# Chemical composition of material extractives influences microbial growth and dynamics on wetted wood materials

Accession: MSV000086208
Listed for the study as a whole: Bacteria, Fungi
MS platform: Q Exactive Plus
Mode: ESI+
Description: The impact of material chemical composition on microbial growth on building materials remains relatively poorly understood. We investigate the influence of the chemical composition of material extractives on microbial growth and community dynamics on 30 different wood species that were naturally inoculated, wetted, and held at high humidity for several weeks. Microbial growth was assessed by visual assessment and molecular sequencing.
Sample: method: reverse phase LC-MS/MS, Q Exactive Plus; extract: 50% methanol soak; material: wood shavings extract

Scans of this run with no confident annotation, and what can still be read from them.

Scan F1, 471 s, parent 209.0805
[84.960,100] [177.054,40][C10H9O3+ (CH4O lost)] [149.060,34][C9H9O2+ (C2H4O2 lost)]
[121.065,20][C8H9O+ (C3H4O3 lost)] [125.986,19] [191.070,19][C11H11O3+ (H2O lost)]
[59.049,18][C3H7O+] [169.049,18][C8H9O4+ (C3H4 lost)] [113.963,16]
[209.079,16][precursor]
Call: The ion is C11H13O4+. Confidence 1.00.
Chance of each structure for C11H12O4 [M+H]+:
Sinapaldehyde, COc1cc(C=CC=O)cc(OC)c1O (0.19)
Methyl ferulate, COC(=O)C=Cc1ccc(O)c(OC)c1 (0.06)
not listed (0.75)

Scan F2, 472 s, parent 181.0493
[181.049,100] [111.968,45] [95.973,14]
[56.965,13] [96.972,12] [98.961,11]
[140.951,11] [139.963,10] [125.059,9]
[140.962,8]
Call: Tentative composition C9H9O4+.

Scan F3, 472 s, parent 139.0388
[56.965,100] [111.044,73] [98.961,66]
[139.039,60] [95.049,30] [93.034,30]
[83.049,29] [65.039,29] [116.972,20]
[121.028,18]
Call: The ion is C7H7O3+.

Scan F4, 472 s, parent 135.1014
[73.065,100][C4H9O+ (C2H6O2 lost)] [89.060,22][C4H9O2+ (C2H6O lost)] [118.032,8]
[117.091,4] [75.026,4] [74.068,4]
[92.052,3] [59.049,3] [55.054,1]
Call: [M+H]+ of C6H14O3, probably 2-(2-Ethoxyethoxy)ethanol, CCOCCOCCO. Confidence 0.80.
Chance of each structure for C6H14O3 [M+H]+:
2-(2-Ethoxyethoxy)ethanol, CCOCCOCCO (0.80)
not listed (0.20)

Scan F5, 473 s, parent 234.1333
[217.107,100][C10H17O5+ (NH3 lost)] [173.081,66][C8H13O4+ (C2H7NO lost)] [155.070,38][C8H11O3+ (C2H9NO2 lost)]
[111.044,29][C6H7O2+] [189.021,15] [218.111,9]
[217.050,9] [163.005,8] [199.097,8][C10H15O4+ (H2O + NH3 lost)]
[100.112,7]
Call: [M+NH4]+ of C10H16O5, probably Lactone G (AA-DEG), O=C1CCCCC(=O)OCCOCCO1. Confidence 0.83.
Chance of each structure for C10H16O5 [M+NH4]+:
Lactone G (AA-DEG), O=C1CCCCC(=O)OCCOCCO1 (0.83)
not listed (0.17)

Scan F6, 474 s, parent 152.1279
[73.065,100][C4H9O+ (C2H9NO2 lost)] [89.060,58][C4H9O2+ (C2H9NO lost)] [135.101,34][C6H15O3+ (NH3 lost)]
[117.091,19][C6H13O2+ (H2O + NH3 lost)] [59.049,12][C3H7O+ (C3H11NO2 lost)] [133.995,9]
[111.968,9] [125.060,8] [93.070,6]
[107.085,5]
Call: [M+NH4]+ of C6H14O3; best candidate, uncertain: 2-(2-Ethoxyethoxy)ethanol, CCOCCOCCO. Confidence 0.50.
Chance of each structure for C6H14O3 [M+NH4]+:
2-(2-Ethoxyethoxy)ethanol, CCOCCOCCO (0.50)
not listed (0.50)

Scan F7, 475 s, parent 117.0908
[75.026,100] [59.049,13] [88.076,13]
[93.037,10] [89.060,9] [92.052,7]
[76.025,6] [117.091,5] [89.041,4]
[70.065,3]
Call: Tentative composition C6H13O2+. This scan alone may not settle the call. Some main peaks are unassigned, so the spectrum may be mixed.

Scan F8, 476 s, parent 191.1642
[59.049,100][C3H7O+] [105.963,51] [149.953,19]
[57.070,13][C4H9+] [149.023,12] [101.060,8][C5H9O2+ (C5H14O lost)]
[73.065,6][C4H9O+] [110.009,6] [119.049,6]
[125.964,3]
Call: Likely formula C10H22O3 ([M+H]+, ion C10H23O3+). Confidence 0.81.
Chance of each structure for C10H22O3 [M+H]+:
1-(1-butoxypropan-2-yloxy)propan-2-ol, CCCCOCC(C)OCC(C)O (0.18)
2-(2-butoxypropoxy)propan-1-ol, CCCCOC(C)COC(C)CO (0.05)
not listed (0.77)

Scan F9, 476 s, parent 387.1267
[207.065,100][C11H11O4+] [175.039,45][C10H7O3+] [147.044,12][C9H7O2+]
[119.049,6][C8H7O+] [208.069,6] [351.109,5][C17H19O8+ (2 H2O lost)]
[81.033,4][C5H5O+] [176.042,2] [224.067,1]
[82.897,1]
Call: [M+H]+ of C17H22O10; probably Sinapoylhexoside, COc1cc(C=CC(=O)OC2OC(CO)C(O)C(O)C2O)cc(OC)c1O or a near isomer. Confidence 0.78.
Chance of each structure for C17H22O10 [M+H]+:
COc1cc(C=CC(=O)OCC2OC(O)C(O)C(O)C2O)cc(OC)c1O (0.11)
Sinapoylhexoside, COc1cc(C=CC(=O)OC2OC(CO)C(O)C(O)C2O)cc(OC)c1O (0.10)
not listed (0.79)

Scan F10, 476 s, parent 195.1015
[107.049,100][C7H7O+ (C4H8O2 lost)] [81.033,85][C5H5O+] [163.075,73][C10H11O2+ (CH4O lost)]
[113.964,35] [109.028,24][C6H5O2+ (C5H10O lost)] [177.091,20][C11H13O2+ (H2O lost)]
[89.060,19] [113.940,19] [195.101,17][precursor]
[109.958,17]
Call: Tentative composition C11H15O3+. This scan alone may not settle the call. Confidence 0.86.

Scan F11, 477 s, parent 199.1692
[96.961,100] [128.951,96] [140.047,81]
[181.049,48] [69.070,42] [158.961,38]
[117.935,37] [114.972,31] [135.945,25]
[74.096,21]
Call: Likely formula C12H22O2 ([M+H]+, ion C12H23O2+). Some main peaks are unassigned, so the spectrum may be mixed.

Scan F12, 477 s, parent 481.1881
[137.060,100][C8H9O2+] [297.112,37][C18H17O4+] [167.070,35][C9H11O3+]
[151.039,28][C8H7O3+] [265.085,10][C17H13O3+] [285.111,10][C17H17O4+]
[392.788,9] [209.245,8] [229.858,7]
[398.284,7]
Call: Tentative composition C27H29O8+. Confidence 0.86.

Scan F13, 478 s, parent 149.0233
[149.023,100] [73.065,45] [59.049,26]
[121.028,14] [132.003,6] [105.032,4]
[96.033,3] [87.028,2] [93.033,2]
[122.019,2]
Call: Tentative composition C8H5O3+. This scan alone may not settle the call.

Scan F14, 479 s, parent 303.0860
[137.060,100][C8H9O2+] [225.054,38][C14H9O3+ (C2H6O3 lost)] [229.086,30][C14H13O3+ (C2H2O3 lost)]
[197.060,26][C13H9O2+] [257.080,25][C15H13O4+ (CH2O2 lost)] [157.065,14][C11H9O+]
[285.074,12][C16H13O5+ (H2O lost)] [243.065,10][C14H11O4+ (C2H4O2 lost)] [153.054,10][C8H9O3+]
[169.065,9][C12H9O+]
Call: Likely formula C16H14O6 ([M+H]+, ion C16H15O6+). Confidence 0.83.

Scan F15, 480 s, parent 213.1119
[195.101,100][C11H15O3+ (H2O lost)] [107.049,76][C7H7O+] [167.070,62][C9H11O3+ (C2H6O lost)]
[163.075,58][C10H11O2+ (CH6O2 lost)] [135.080,30][C9H11O+ (C2H6O3 lost)] [154.026,13]
[125.059,12][C7H9O2+ (C4H8O2 lost)] [95.049,12][C6H7O+] [169.049,9][C8H9O4+ (C3H8 lost)]
[196.104,8]
Call: [M+H]+ of C11H16O4; best candidate, uncertain: 4-(3-hydroxypropyl)-2,6-dimethoxyphenol, COc1cc(CCCO)cc(OC)c1O. Confidence 0.65.
Chance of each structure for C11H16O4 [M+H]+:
4-(3-hydroxypropyl)-2,6-dimethoxyphenol, COc1cc(CCCO)cc(OC)c1O (0.65)
not listed (0.35)

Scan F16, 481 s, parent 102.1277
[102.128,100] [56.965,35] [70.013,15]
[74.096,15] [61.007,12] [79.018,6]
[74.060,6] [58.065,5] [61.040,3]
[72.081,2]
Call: The ion is C6H16N+.

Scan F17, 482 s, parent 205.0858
[149.023,100][C8H5O3+ (C4H8 lost)] [133.065,39][C9H9O+ (C3H4O2 lost)] [161.059,38][C10H9O2+ (C2H4O lost)]
[145.930,31] [163.940,27] [57.070,12][C4H9+]
[128.951,12] [96.961,10] [105.070,8][C8H9+]
[187.040,8]
Call: Tentative composition C12H13O3+. Confidence 0.77.
Chance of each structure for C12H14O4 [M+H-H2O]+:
Monobutyl phthalate, CCCCOC(=O)c1ccccc1C(=O)O (0.15)
not listed (0.85)

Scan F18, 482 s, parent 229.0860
[135.044,100][C8H7O2+ (C6H6O lost)] [229.086,47][precursor] [107.049,36][C7H7O+]
[119.049,28][C8H7O+] [91.054,12][C7H7+] [183.080,10][C13H11O+ (CH2O2 lost)]
[211.058,9] [111.044,8][C6H7O2+] [163.940,8]
[145.930,7]
Call: [M+H]+ of C14H12O3; a weak lead is O=C1C=C(C=Cc2ccc(O)cc2)C=C(O)C1 or something close to it. Confidence 0.52.
Chance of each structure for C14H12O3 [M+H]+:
O=C1C=C(C=Cc2ccc(O)cc2)C=C(O)C1 (0.21)
not listed (0.79)

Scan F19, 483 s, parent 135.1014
[73.065,100][C4H9O+ (C2H6O2 lost)] [89.060,20][C4H9O2+ (C2H6O lost)] [118.031,7]
[59.049,6][C3H7O+ (C3H8O2 lost)] [74.068,4] [117.091,4]
[75.026,3] [107.049,2] [92.052,2]
[55.054,1]
Call: [M+H]+ of C6H14O3, probably 2-(2-Ethoxyethoxy)ethanol, CCOCCOCCO. Class: Organooxygen compounds. Confidence 0.80.
Chance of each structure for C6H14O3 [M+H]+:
2-(2-Ethoxyethoxy)ethanol, CCOCCOCCO (0.80)
not listed (0.20)

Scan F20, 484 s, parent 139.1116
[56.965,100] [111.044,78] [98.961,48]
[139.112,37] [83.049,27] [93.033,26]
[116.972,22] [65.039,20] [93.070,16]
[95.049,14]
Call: The ion is C9H15O+. May be an in-source fragment. Some main peaks are unassigned, so the spectrum may be mixed.

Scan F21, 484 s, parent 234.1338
[217.107,100][C10H17O5+ (NH3 lost)] [173.080,53][C8H13O4+ (C2H7NO lost)] [155.070,36][C8H11O3+ (C2H9NO2 lost)]
[111.044,20][C6H7O2+] [153.018,15] [143.034,14]
[189.020,12] [100.112,7] [199.097,7][C10H15O4+ (H2O + NH3 lost)]
[101.060,6][C5H9O2+]
Call: [M+NH4]+ of C10H16O5, probably Lactone G (AA-DEG), O=C1CCCCC(=O)OCCOCCO1. Confidence 0.82.
Chance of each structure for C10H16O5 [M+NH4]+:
Lactone G (AA-DEG), O=C1CCCCC(=O)OCCOCCO1 (0.82)
not listed (0.18)

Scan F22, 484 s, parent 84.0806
[84.081,100][precursor] [79.947,29] [56.050,26][C3H6N+ (C2H4 lost)]
[67.054,25][C5H7+ (NH3 lost)]
Call: Likely formula C5H9N ([M+H]+, ion C5H10N+). Confidence 0.75.
Chance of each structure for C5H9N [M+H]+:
5-methyl-2-azabicyclo[2.1.0]pentane, CC1C2CNC12 (0.26)
1,2,3,6-Tetrahydropyridine, C1=CCNCC1 (0.14)
2-methyl-3-methylideneazetidine, C=C1CNC1C (0.05)
not listed (0.55)

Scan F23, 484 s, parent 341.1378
[137.060,100][C8H9O2+] [291.102,40][C19H15O3+ (CH6O2 lost)] [187.075,30][C12H11O2+]
[189.091,24][C12H13O2+] [323.127,21][C20H19O4+ (H2O lost)] [263.107,19][C18H15O2+ (C2H6O3 lost)]
[217.086,15][C13H13O3+] [279.101,14][C18H15O3+ (C2H6O2 lost)] [147.044,6][C9H7O2+]
[311.126,6][C19H19O4+ (CH2O lost)]
Call: [M+H-H2O]+ of C20H22O6; best candidate, uncertain: pinoresinol, COc1cc(C2OCC3C(c4ccc(O)c(OC)c4)OCC23)ccc1O. Confidence 0.69.
Chance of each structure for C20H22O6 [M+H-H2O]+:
pinoresinol, COc1cc(C2OCC3C(c4ccc(O)c(OC)c4)OCC23)ccc1O (0.69)
COc1cc(C2c3cc(O)c(OC)cc3CC3C(O)OCC23)ccc1O (0.08)
COc1cc(C2c3cc(O)c(OC)cc3C(O)C3COCC23)ccc1O (0.07)
not listed (0.16)

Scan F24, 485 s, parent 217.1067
[155.070,100][C8H11O3+ (C2H6O2 lost)] [173.081,85][C8H13O4+ (C2H4O lost)] [217.106,61][precursor]
[111.044,48][C6H7O2+] [83.049,27][C5H7O+] [153.018,13]
[101.059,12][C5H9O2+] [69.070,11][C5H9+] [199.095,8][C10H15O4+ (H2O lost)]
[111.116,7][C8H15+]
Call: [M+H]+ of C10H16O5; best candidate, uncertain: Lactone G (AA-DEG), O=C1CCCCC(=O)OCCOCCO1. Confidence 0.66.
Chance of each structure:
Lactone G (AA-DEG), O=C1CCCCC(=O)OCCOCCO1 as [M+H]+ (0.66)
bis(2-hydroxyethyl) hexanedioate, O=C(CCCCC(=O)OCCO)OCCO as [M+H-H2O]+ (0.07)
6-[2-(2-hydroxyethoxy)ethoxy]-6-oxohexanoic acid, O=C(O)CCCCC(=O)OCCOCCO as [M+H-H2O]+ (0.06)
not listed (0.21)

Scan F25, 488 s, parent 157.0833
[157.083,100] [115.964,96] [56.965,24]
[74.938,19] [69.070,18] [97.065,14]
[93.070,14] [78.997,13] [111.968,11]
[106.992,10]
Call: Tentative composition C6H14NaO3+. Another ion of the same compound would help confirm this. Some main peaks are unassigned, so the spectrum may be mixed.

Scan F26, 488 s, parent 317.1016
[229.085,100][C14H13O3+ (C3H4O3 lost)] [257.080,42][C15H13O4+ (C2H4O2 lost)] [225.054,19][C14H9O3+ (C3H8O3 lost)]
[197.059,16][C13H9O2+] [242.056,10] [285.076,8][C16H13O5+ (CH4O lost)]
[230.089,8] [167.034,6][C8H7O4+] [151.075,3]
[121.028,2]
Call: Likely formula C17H16O6 ([M+H]+, ion C17H17O6+). Confidence 0.83.

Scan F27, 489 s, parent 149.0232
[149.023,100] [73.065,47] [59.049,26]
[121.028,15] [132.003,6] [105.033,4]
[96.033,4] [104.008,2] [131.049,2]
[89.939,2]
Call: Tentative composition C8H5O3+. This scan alone may not settle the call.

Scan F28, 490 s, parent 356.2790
[161.096,100][C11H13O+] [249.185,89] [177.091,41][C11H13O2+]
[176.119,34] [177.055,19] [118.078,18]
[250.188,9] [160.124,7] [145.028,6]
[175.111,6][C12H15O+]
Call: [M+NH4]+ of C20H34O4; best candidate, uncertain: 1,4-bis(2-tert-butylperoxypropan-2-yl)benzene, CC(C)(C)OOC(C)(C)c1ccc(C(C)(C)OOC(C)(C)C)cc1. Confidence 0.56.
Chance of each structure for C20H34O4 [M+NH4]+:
1,4-bis(2-tert-butylperoxypropan-2-yl)benzene, CC(C)(C)OOC(C)(C)c1ccc(C(C)(C)OOC(C)(C)C)cc1 (0.56)
not listed (0.44)

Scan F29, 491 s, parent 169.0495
[169.049,100][precursor] [128.951,64] [141.054,55][C7H9O3+ (CO lost)]
[123.044,43][C7H7O2+ (CH2O2 lost)] [93.070,30] [109.028,30][C6H5O2+ (C2H4O2 lost)]
[125.060,29][C7H9O2+ (CO2 lost)] [111.044,29][C6H7O2+ (C2H2O2 lost)] [151.039,28][C8H7O3+ (H2O lost)]
[107.085,28]
Call: Likely formula C8H8O4 ([M+H]+, ion C8H9O4+). Confidence 0.96.
Chance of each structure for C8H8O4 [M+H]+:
2,6-Dimethoxyquinone, COC1=CC(=O)C=C(OC)C1=O (0.16)
2,5-Dimethoxy-1,4-benzoquinone, COC1=CC(=O)C(OC)=CC1=O (0.10)
4,5-dimethoxycyclohexa-3,5-diene-1,2-dione, COC1=CC(=O)C(=O)C=C1OC (0.04)
3,5-dimethoxycyclohexa-3,5-diene-1,2-dione, COC1=CC(=O)C(=O)C(OC)=C1 (0.04)
not listed (0.66)

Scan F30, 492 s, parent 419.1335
[179.034,100][C9H7O4+] [233.045,44][C12H9O5+] [203.033,38][C11H7O4+]
[149.023,37][C8H5O3+] [245.045,32][C13H9O5+] [269.081,26][C16H13O4+]
[147.044,25][C9H7O2+] [323.091,19][C19H15O5+ (C2H8O4 lost)] [347.092,18][C21H15O5+ (H8O4 lost)]
[299.091,16][C17H15O5+]
Call: [M+H]+ of C21H22O9; a weak lead is O=C1CC(c2ccc(O)cc2)Oc2c1ccc(O)c2C1OC(CO)C(O)C(O)C1O or something close to it. Confidence 0.50.

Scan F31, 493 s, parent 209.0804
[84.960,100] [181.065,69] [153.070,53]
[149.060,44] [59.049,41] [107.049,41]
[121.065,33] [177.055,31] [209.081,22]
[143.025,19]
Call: The ion is C11H13O4+.

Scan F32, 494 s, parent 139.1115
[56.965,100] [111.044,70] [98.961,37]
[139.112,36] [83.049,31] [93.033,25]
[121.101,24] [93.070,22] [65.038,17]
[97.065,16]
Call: The ion is C9H15O+. May be an in-source fragment. Some main peaks are unassigned, so the spectrum may be mixed.

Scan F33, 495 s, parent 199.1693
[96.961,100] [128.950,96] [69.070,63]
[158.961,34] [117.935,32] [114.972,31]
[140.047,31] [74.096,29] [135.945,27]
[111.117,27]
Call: Likely formula C12H22O2 ([M+H]+, ion C12H23O2+). Some main peaks are unassigned, so the spectrum may be mixed.

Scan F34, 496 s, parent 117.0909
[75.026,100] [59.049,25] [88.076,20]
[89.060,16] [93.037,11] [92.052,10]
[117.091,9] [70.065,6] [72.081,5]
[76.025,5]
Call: Tentative composition C6H13O2+. This scan alone may not settle the call. Some main peaks are unassigned, so the spectrum may be mixed.
